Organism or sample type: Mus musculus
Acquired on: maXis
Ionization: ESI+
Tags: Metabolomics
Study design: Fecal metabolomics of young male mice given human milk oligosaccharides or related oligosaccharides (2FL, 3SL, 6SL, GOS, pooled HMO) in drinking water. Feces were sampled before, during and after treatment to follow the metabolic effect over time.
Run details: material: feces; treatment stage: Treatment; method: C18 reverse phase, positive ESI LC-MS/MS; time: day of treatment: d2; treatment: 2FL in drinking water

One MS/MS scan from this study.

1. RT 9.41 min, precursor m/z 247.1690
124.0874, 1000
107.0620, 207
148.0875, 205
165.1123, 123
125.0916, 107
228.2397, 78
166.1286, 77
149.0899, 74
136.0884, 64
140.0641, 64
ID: Tentative composition C16H23O2+.
